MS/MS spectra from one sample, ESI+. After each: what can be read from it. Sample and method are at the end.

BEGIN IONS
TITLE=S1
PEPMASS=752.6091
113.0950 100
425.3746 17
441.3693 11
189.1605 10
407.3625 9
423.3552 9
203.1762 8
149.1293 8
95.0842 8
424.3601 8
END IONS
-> Best ion formula, uncertain: C46H83NNaO5+. This ion alone may not settle the call. Eluted at 1143 s.
Assigned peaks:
- 423.3552 C28H48NaO+
- 113.0950 C7H13O+
- 95.0842 C7H11+

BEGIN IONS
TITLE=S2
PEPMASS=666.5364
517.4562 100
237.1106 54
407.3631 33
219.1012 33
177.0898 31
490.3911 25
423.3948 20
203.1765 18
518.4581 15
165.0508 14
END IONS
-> Unknown. Eluted at 1178 s.

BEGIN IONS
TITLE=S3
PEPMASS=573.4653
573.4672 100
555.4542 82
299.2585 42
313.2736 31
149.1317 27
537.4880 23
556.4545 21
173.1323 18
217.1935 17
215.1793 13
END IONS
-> Best ion formula, uncertain: C40H61O2+. Eluted at 1197 s.

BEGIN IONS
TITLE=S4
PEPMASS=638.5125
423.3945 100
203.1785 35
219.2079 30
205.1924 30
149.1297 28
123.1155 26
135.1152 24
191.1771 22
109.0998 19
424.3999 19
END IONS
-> Low-mass fragments fit 123.1155 C9H15+, 109.0998 C8H13+. Eluted at 1159 s.

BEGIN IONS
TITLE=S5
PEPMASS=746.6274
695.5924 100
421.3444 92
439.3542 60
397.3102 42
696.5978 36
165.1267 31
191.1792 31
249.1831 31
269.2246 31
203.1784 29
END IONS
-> Likely formula C46H80O6 ([M+NH4]+, ion C46H84NO6+). Eluted at 1128 s.

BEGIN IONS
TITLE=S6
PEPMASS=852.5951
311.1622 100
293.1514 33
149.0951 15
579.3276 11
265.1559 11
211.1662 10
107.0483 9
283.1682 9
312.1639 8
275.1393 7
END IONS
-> Best ion formula, uncertain: C51H82NO9+. Eluted at 1147 s.
Assigned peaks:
- 579.3276 C35H47O7+
- 311.1622 C20H23O3+
- 293.1514 C20H21O2+
- 283.1682 C19H23O2+
- 265.1559 C19H21O+
- 149.0951 C10H13O+
- 107.0483 C7H7O+

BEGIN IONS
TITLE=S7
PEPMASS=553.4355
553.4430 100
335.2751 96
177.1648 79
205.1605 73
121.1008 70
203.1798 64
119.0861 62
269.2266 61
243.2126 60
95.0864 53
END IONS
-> No confident match or formula. Eluted at 1192 s.

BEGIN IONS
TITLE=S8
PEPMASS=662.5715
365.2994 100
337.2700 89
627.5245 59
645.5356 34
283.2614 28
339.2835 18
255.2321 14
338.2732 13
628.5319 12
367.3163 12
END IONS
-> Best ion formula, uncertain: C41H76NO5+. This scan alone may not settle the call. Eluted at 1199 s.

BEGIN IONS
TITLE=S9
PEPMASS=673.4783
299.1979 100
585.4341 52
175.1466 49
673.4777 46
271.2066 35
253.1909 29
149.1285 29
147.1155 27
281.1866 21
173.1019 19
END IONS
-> Low-mass fragments fit 173.1019 C6H13N4O2+, 147.1155 C11H15+. Eluted at 1136 s.

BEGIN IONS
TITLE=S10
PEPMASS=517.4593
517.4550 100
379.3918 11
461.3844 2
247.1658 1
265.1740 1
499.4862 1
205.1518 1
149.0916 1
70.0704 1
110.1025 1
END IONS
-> Best ion formula, uncertain: C34H61O3+. Eluted at 1180 s.
Assigned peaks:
- 517.4550 precursor
- 379.3918 C26H51O+

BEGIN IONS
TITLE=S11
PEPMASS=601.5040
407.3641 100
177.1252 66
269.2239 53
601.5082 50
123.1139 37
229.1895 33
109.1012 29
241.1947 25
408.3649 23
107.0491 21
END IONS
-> Low-mass fragments fit 109.1012 C8H13+, 107.0491 C7H7O+. Eluted at 1179 s.

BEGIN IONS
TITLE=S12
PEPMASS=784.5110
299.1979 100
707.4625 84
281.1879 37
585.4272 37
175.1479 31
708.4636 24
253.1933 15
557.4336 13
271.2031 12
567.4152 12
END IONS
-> No annotation. Eluted at 1124 s.

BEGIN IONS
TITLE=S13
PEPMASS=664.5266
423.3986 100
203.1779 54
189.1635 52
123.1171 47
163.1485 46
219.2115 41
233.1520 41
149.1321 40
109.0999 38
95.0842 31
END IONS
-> Best ion formula, uncertain: C43H70NO4+. Eluted at 1193 s.
Assigned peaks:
- 423.3986 C31H51+
- 233.1520 C15H21O2+
- 203.1779 C15H23+
- 189.1635 C14H21+
- 123.1171 C9H15+
- 109.0999 C8H13+
- 95.0842 C7H11+

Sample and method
Species: Euphorbia lathyris
Mass spectrometer: Maxis II q-TOF
Preparation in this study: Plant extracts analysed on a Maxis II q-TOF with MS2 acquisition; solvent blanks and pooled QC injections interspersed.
Project: Various plant parts
Accession: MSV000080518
